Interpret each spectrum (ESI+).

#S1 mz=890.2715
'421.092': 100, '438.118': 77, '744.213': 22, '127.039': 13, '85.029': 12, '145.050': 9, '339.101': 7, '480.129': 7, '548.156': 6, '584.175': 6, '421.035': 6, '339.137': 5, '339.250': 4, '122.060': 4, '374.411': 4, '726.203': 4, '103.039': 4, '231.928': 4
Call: Losses from the precursor: C6H10O4 to 744.213. By mass alone: 145.050 C6H9O4+, 127.039 C6H7O3+, 85.029 C4H5O2+. RT = 247 s

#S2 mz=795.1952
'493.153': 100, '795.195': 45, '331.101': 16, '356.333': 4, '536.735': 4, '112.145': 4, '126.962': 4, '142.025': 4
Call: C33H40NaO21+; most likely C33H40O21 as [M+Na]+. No structure assigned. Class: Flavonoids. Estimated probability 0.89. RT = 241 s.
Peak assignments: 331.101: C12H20NaO9+; 493.153: C18H30NaO14+; 795.195: C33H40NaO21+ (precursor)
Possible structures for C33H40O21 [M+Na]+ (probability): quercetin-3-O-glc-1-3-rham-1-6-glucoside, CC1OC(OCC2OC(Oc3c(-c4ccc(O)c(O)c4)oc4cc(O)cc(O)c4c3=O)C(O)C(O)C2O)C(O)C(OC2OC(CO)C(O)C(O)C2O)C1O (0.30); Quercetin 3-O-glucosylrutinoside, CC1OC(OCC2OC(Oc3c(-c4ccc(O)c(O)c4)oc4cc(O)cc(O)c4c3=O)C(O)C(O)C2O)C(O)C(O)C1OC1OC(CO)C(O)C(O)C1O (0.09); CC1OC(Oc2c(-c3ccc(O)c(O)c3)oc3cc(O)cc(O)c3c2=O)C(O)C(O)C1OC1OC(COC2OC(CO)C(O)C(O)C2O)C(O)C(O)C1O (0.08); CC1OC(OC2C(OCC3OC(Oc4c(-c5ccc(O)c(O)c5)oc5cc(O)cc(O)c5c4=O)C(O)C(O)C3O)OC(CO)C(O)C2O)C(O)C(O)C1O (0.06); CC1OC(OCC2OC(Oc3c(-c4ccc(O)c(O)c4)oc4cc(O)cc(O)c4c3=O)C(O)C(O)C2OC2OC(CO)C(O)C(O)C2O)C(O)C(O)C1O (0.05); other (0.42)

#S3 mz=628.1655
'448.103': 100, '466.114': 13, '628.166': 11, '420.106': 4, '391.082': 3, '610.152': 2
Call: Losses from the precursor: C6H10O5 to 466.114, C6H12O6 to 448.103. Tentative formulas, best first: C30H30NO14+, score 0.76. Under C30H30NO14+: assigned ions: 466.114 C24H20NO9+, 448.103 C24H18NO8+. RT = 234 s

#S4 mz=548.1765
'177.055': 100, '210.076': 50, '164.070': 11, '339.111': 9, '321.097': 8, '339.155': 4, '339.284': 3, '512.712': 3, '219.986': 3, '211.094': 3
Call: Tentatively COC(=O)C1Cc2cc(O)c(OC3OC(CO)C(O)C(O)C3O)cc2N1C(=O)C=Cc1ccc(O)c(OC)c1 or a related isomer (C26H29NO12, [M+H]+). Class: Organooxygen compounds. Estimated probability 0.51. RT = 244 s.
Peak assignments: 164.070: C9H10NO2+; 177.055: C10H9O3+; 210.076: C10H12NO4+; 321.097: C16H17O7+

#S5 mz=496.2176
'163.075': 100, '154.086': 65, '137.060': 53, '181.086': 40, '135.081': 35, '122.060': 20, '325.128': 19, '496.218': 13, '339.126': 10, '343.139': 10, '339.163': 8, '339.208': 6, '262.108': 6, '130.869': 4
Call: Tentative composition C24H34NO10+. Estimated probability 0.84. RT = 256 s.
Peak assignments: 135.081: C9H11O+; 137.060: C8H9O2+; 154.086: C8H12NO2+; 163.075: C10H11O2+; 181.086: C10H13O3+; 262.108: C14H16NO4+; 325.128: C16H21O7+; 343.139: C16H23O8+; 496.218: C24H34NO10+ (precursor)

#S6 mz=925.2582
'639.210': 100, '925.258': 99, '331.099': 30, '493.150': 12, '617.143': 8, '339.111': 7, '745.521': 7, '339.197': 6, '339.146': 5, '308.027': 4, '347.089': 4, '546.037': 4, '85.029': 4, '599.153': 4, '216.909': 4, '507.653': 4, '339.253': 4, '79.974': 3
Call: Tentative composition C39H50NaO24+. Class: Flavonoids. Estimated probability 0.84. RT = 237 s.
Peak assignments: 331.099: C12H20NaO9+; 347.089: C19H16NaO5+; 493.150: C27H25O9+; 617.143: C18H33O23+; 639.210: C24H40NaO18+; 925.258: C39H50NaO24+ (precursor)

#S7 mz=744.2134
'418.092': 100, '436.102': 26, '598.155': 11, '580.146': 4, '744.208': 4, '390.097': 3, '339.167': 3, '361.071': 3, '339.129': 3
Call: Losses from the precursor: C6H10O4 to 598.155. Tentative formulas, best first: C35H38NO17+, score 0.77. Under C35H38NO17+: assigned ions: 598.155 C29H28NO13+, 418.092 C23H16NO7+. RT = 216 s

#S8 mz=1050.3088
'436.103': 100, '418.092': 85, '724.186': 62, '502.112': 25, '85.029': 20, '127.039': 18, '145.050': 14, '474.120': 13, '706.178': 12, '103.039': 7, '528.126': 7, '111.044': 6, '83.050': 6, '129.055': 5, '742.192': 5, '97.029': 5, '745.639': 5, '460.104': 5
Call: By mass alone: 145.050 C6H9O4+, 127.039 C6H7O3+, 111.044 C6H7O2+, 103.039 C4H7O3+, 85.029 C4H5O2+, 83.050 C5H7O+. RT = 222 s

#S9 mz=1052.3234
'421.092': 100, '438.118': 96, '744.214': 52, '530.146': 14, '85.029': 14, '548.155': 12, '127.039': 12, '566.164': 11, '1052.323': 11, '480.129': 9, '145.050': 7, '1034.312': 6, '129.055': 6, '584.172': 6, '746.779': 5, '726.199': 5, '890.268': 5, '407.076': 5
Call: By mass alone: 145.050 C6H9O4+, 129.055 C6H9O3+, 127.039 C6H7O3+, 85.029 C4H5O2+. RT = 238 s

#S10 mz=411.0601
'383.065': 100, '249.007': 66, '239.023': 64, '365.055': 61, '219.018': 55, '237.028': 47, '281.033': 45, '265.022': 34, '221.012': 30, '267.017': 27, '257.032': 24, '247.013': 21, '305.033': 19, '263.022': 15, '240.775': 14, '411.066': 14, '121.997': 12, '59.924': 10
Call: Losses from the precursor: CO to 383.065, CH2O2 to 365.055, C6H10O5 to 249.007. Tentative formulas, best first: C15H15N4O8S+, score 0.46. RT = 232 s

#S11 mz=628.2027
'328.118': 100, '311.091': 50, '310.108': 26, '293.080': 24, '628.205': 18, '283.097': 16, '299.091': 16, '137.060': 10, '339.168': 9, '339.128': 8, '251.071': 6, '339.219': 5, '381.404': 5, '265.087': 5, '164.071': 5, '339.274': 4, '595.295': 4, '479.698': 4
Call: Tentative composition C31H34NO13+. Estimated probability 0.61. RT = 226 s.
Peak assignments: 137.060: C8H9O2+; 164.071: C9H10NO2+; 251.071: C16H11O3+; 265.087: C17H13O3+; 283.097: C17H15O4+; 293.080: C18H13O4+; 299.091: C17H15O5+; 310.108: C18H16NO4+; 311.091: C18H15O5+; 328.118: C18H18NO5+; 339.128: C13H23O10+; 628.205: C31H34NO13+ (precursor)

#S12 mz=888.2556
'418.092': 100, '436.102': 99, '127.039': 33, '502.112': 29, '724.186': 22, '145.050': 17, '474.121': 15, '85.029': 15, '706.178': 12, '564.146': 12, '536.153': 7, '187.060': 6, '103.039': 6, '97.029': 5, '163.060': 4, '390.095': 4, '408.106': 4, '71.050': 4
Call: By mass alone: 145.050 C6H9O4+, 127.039 C6H7O3+, 103.039 C4H7O3+, 85.029 C4H5O2+. RT = 227 s

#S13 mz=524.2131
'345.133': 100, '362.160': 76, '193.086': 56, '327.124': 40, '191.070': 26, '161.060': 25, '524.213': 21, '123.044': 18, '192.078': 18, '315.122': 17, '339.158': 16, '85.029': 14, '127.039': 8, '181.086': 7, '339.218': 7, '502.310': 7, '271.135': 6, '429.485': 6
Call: C25H34NO11+; most likely C25H33NO11 as [M+H]+. No structure assigned. Estimated probability 0.85. RT = 200 s.
Peak assignments: 85.029: C4H5O2+; 123.044: C7H7O2+; 127.039: C6H7O3+; 161.060: C10H9O2+; 181.086: C10H13O3+; 191.070: C11H11O3+; 192.078: C11H12O3+•; 193.086: C11H13O3+; 315.122: C18H19O5+; 327.124: C19H19O5+; 345.133: C19H21O6+; 362.160: C19H24NO6+; 524.213: C25H34NO11+ (precursor)

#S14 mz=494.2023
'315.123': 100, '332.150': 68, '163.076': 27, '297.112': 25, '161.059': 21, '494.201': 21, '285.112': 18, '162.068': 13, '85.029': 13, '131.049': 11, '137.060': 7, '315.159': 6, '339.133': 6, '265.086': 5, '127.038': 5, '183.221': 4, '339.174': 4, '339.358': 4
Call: C24H32NO10+; most likely C24H31NO10 as [M+H]+. No structure assigned. Estimated probability 0.74. RT = 207 s.
Peak assignments: 85.029: C4H5O2+; 127.038: C6H7O3+; 131.049: C9H7O+; 137.060: C8H9O2+; 161.059: C10H9O2+; 162.068: C10H10O2+•; 163.076: C10H11O2+; 265.086: C17H13O3+; 285.112: C17H17O4+; 297.112: C18H17O4+; 315.123: C18H19O5+; 315.159: C19H23O4+; 332.150: C18H22NO5+; 494.201: C24H32NO10+ (precursor)

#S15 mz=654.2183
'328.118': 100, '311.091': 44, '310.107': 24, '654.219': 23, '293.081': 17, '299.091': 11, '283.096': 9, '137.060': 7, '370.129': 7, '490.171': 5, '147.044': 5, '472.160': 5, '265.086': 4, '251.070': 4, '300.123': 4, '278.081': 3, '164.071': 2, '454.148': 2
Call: Tentative composition C33H36NO13+. Estimated probability 0.51. RT = 247 s.
Peak assignments: 137.060: C8H9O2+; 147.044: C9H7O2+; 251.070: C16H11O3+; 265.086: C17H13O3+; 283.096: C17H15O4+; 293.081: C18H13O4+; 299.091: C17H15O5+; 310.107: C18H16NO4+; 311.091: C18H15O5+; 328.118: C18H18NO5+; 370.129: C20H20NO6+; 472.160: C24H26NO9+; 490.171: C24H28NO10+; 654.219: C33H36NO13+ (precursor)

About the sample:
Sample origin: Celosia argentea
Instrument: Orbitrap Fusion
Preparation in this study: Methanolic extracts of plant tissue analysed on an Orbitrap Fusion mass spectrometer.
Method: Orbitrap Fusion
Extract: methanol
Material: flower
Project: Moroidin producing plant extracts
